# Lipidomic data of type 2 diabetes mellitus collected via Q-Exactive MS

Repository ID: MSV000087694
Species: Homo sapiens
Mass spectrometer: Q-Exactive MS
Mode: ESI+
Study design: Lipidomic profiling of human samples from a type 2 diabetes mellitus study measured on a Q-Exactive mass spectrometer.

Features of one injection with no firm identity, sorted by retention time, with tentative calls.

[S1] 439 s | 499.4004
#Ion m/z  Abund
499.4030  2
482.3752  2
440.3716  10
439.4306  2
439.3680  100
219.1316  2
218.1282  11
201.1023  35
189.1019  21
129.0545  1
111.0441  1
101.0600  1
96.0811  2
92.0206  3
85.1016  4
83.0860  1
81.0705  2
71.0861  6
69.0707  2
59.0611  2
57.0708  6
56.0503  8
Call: Tentative composition C30H51N4O2+.

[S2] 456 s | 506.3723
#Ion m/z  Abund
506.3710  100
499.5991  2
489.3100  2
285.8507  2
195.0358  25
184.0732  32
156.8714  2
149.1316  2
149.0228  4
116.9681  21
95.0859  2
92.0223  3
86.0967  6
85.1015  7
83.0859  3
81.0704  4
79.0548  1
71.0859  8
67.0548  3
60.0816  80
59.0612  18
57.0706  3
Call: Fragments with one fitting formula: 86.0967 C5H12N+, 85.1015 C6H13+, 71.0859 C5H11+. No formula scored well. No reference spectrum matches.

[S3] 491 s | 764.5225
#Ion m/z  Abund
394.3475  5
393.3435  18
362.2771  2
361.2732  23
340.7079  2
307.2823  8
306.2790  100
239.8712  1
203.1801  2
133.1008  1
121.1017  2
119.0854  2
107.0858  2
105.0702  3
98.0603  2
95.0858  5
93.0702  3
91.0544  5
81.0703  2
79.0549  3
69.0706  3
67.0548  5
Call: [M+H]+ of C43H74NO8P; probably LNAPE 20:4/N-18:2, CCCCCC=CCC=CCC=CCC=CCCCC(=O)OCC(O)COP(=O)(O)OCCNC(=O)CCCCCCCC=CCC=CCCCCC or a near isomer.
Ranked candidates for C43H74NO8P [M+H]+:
LNAPE 20:4/N-18:2, CCCCCC=CCC=CCC=CCC=CCCCC(=O)OCC(O)COP(=O)(O)OCCNC(=O)CCCCCCCC=CCC=CCCCCC: 0.25
something else: 0.75
Peak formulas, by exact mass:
67.0548 C5H7+
91.0544 C7H7+
95.0858 C7H11+
306.2790 C20H36NO+

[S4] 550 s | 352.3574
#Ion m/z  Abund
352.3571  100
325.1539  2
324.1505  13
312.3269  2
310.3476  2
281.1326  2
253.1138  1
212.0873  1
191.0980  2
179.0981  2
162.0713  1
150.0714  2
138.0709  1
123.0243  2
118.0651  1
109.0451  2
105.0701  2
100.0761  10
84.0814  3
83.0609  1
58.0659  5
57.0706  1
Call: Precursor loses C2H2O to 310.3476. Fragments with one fitting formula: 118.0651 C8H8N+, 105.0701 C8H9+, 100.0761 C5H10NO+, 84.0814 C5H10N+, 83.0609 C4H7N2+. Often a marker: 84.0814 (lysine or pipecolate immonium); isomers are possible. No formula scored well. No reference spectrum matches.

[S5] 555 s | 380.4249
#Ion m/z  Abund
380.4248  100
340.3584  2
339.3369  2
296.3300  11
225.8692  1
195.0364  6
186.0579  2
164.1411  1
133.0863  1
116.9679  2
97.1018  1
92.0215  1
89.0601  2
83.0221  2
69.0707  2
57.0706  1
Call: Fragments with one fitting formula: 133.0863 C6H13O3+, 97.1018 C7H13+, 89.0601 C4H9O2+, 57.0706 C4H9+. Often a marker: 89.0601 (polyethylene glycol unit); isomers are possible. No formula scored well. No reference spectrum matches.

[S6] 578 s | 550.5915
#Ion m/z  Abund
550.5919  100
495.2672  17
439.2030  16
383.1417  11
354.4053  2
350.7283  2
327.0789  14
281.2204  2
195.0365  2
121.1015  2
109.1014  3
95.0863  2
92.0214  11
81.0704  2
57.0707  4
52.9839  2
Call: Fragments with one fitting formula: 121.1015 C9H13+, 109.1014 C8H13+, 95.0863 C7H11+, 81.0704 C6H9+. No formula scored well. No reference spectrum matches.

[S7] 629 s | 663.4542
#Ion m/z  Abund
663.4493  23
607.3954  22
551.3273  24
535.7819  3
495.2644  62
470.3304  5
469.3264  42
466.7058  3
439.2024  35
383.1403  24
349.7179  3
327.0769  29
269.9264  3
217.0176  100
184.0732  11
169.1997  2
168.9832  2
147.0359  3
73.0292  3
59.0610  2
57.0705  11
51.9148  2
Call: The ion is C42H64O4P+.

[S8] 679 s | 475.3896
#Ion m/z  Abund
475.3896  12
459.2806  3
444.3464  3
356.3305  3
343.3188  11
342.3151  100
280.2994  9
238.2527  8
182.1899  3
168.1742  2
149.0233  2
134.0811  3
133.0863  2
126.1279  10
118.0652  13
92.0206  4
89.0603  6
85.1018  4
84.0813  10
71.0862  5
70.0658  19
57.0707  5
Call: Fragments with one fitting formula: 126.1279 C8H16N+, 118.0652 C8H8N+, 89.0603 C4H9O2+, 84.0813 C5H10N+, 70.0658 C4H8N+. Often a marker: 70.0658 (proline immonium); isomers are possible. No formula scored well. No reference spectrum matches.

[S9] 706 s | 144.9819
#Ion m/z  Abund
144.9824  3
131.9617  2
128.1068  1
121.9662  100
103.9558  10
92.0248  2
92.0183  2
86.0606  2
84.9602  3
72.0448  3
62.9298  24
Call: Reads as inorganic or metal-containing ion.

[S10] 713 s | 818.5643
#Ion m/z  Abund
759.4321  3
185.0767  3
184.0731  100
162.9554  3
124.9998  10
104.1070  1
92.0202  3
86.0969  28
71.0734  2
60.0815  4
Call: Tentative composition C45H82NNaO8P+. This ion alone may not settle the call.
Peak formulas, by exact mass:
86.0969 C5H12N+

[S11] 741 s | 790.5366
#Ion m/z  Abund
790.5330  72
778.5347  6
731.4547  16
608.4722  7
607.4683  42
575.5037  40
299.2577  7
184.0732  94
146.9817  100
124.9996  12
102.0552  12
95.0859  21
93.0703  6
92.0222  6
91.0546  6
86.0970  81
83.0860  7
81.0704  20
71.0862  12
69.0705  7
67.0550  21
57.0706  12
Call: Fragments with one fitting formula: 102.0552 C4H8NO2+, 95.0859 C7H11+, 93.0703 C7H9+, 91.0546 C7H7+, 86.0970 C5H12N+, 83.0860 C6H11+, 81.0704 C6H9+, 71.0862 C5H11+, 69.0705 C5H9+, 57.0706 C4H9+. No formula scored well. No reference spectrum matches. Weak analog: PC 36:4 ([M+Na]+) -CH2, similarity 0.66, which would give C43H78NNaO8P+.

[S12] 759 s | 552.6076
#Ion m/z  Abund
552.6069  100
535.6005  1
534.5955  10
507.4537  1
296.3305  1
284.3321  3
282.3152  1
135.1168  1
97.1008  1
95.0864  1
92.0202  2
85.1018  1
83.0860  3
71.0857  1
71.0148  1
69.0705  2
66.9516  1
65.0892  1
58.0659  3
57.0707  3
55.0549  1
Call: Likely formula C37H77NO ([M+H]+, ion C37H78NO+).
Ranked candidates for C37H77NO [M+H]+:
CCCCCCCCCCCCCCCCCCN(C)CC(O)CCCCCCCCCCCCCCCC (in silico): 0.12
something else: 0.88
Peak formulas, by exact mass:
55.0549 C4H7+
57.0707 C4H9+
58.0659 C3H8N+
69.0705 C5H9+
71.0857 C5H11+
83.0860 C6H11+
85.1018 C6H13+
95.0864 C7H11+
97.1008 C7H13+
284.3321 C19H42N+
552.6069 C37H78NO+ (precursor)

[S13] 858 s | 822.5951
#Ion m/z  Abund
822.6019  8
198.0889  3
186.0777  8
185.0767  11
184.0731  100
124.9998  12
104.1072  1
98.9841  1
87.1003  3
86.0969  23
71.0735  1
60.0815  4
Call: Tentative composition C45H86NNaO8P+. This ion alone may not settle the call.
Peak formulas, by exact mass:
86.0969 C5H12N+
822.6019 C45H86NNaO8P+ (precursor)

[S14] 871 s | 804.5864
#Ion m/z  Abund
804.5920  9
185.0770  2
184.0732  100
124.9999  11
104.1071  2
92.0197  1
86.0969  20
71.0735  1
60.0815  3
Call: Tentative composition C47H83NO7P+.
Peak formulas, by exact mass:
86.0969 C5H12N+
124.9999 C2H6O4P+
184.0732 C5H15NO4P+
804.5920 C47H83NO7P+ (precursor)

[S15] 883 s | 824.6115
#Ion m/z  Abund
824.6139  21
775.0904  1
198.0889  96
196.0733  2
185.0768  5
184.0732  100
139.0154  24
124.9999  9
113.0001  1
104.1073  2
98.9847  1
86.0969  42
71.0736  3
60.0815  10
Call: Fragments with one fitting formula: 86.0969 C5H12N+, 60.0815 C3H10N+. No formula scored well. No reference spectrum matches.

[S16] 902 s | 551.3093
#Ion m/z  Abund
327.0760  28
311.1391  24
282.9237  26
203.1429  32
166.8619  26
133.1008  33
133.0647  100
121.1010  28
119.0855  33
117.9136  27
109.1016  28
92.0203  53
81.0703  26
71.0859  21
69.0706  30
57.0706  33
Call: Fragments with one fitting formula: 133.0647 C9H9O+, 121.1010 C9H13+, 119.0855 C9H11+, 109.1016 C8H13+, 81.0703 C6H9+, 71.0859 C5H11+, 69.0706 C5H9+. No formula scored well. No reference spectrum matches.

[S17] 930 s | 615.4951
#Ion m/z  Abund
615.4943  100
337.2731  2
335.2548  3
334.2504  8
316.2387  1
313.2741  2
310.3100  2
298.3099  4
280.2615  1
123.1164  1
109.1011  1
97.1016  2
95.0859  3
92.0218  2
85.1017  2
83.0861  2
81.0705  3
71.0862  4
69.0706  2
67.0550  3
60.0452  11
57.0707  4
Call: The ion is C37H68NaO5+.
Peak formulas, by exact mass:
57.0707 C4H9+
67.0550 C5H7+
69.0706 C5H9+
71.0862 C5H11+
81.0705 C6H9+
83.0861 C6H11+
85.1017 C6H13+
95.0859 C7H11+
97.1016 C7H13+
109.1011 C8H13+
123.1164 C9H15+
313.2741 C19H37O3+
334.2504 C21H34O3+•
337.2731 C19H38NaO3+
615.4943 C37H68NaO5+ (precursor)

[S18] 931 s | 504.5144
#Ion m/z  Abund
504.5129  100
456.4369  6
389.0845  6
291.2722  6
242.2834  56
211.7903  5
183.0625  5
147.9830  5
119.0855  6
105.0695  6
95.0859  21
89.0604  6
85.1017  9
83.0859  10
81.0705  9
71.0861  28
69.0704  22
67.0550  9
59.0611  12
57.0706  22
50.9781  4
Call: Tentative composition C34H66NO+.
Peak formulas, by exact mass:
57.0706 C4H9+
67.0550 C5H7+
69.0704 C5H9+
71.0861 C5H11+
81.0705 C6H9+
83.0859 C6H11+
85.1017 C6H13+
95.0859 C7H11+
105.0695 C8H9+
119.0855 C9H11+
504.5129 C34H66NO+ (precursor)

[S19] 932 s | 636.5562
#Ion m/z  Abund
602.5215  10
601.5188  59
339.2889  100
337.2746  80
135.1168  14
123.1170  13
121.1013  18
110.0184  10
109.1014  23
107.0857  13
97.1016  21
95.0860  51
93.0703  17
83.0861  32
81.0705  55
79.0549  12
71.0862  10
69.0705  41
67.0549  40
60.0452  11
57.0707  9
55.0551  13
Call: The ion is C39H74NO5+.
Peak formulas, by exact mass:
55.0551 C4H7+
57.0707 C4H9+
67.0549 C5H7+
69.0705 C5H9+
71.0862 C5H11+
79.0549 C6H7+
81.0705 C6H9+
83.0861 C6H11+
93.0703 C7H9+
95.0860 C7H11+
97.1016 C7H13+
107.0857 C8H11+
109.1014 C8H13+
121.1013 C9H13+
123.1170 C9H15+
135.1168 C10H15+
337.2746 C21H37O3+
601.5188 C39H69O4+ (loss of H2O + NH3)

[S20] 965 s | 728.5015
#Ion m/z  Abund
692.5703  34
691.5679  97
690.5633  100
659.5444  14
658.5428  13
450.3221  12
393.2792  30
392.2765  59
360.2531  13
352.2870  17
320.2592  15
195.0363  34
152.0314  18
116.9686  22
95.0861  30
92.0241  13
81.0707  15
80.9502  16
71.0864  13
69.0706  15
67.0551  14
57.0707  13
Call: Fragments with one fitting formula: 95.0861 C7H11+, 92.0241 C4H2N3+. No formula scored well. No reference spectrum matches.

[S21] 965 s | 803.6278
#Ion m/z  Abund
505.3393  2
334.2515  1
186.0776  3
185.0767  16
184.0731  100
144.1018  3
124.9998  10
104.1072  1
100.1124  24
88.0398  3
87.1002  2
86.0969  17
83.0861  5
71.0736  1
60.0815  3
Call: Fragments with one fitting formula: 100.1124 C6H14N+, 86.0969 C5H12N+. No formula scored well. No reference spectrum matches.

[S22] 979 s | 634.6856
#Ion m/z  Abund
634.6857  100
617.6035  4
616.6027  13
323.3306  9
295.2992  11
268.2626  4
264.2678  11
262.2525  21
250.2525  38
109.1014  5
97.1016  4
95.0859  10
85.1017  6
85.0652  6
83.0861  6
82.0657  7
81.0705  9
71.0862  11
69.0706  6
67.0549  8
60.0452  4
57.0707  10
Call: Fragments with one fitting formula: 109.1014 C8H13+, 97.1016 C7H13+, 95.0859 C7H11+, 85.1017 C6H13+, 85.0652 C5H9O+, 83.0861 C6H11+, 82.0657 C5H8N+, 81.0705 C6H9+, 71.0862 C5H11+, 69.0706 C5H9+, 67.0549 C5H7+. No formula scored well. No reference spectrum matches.
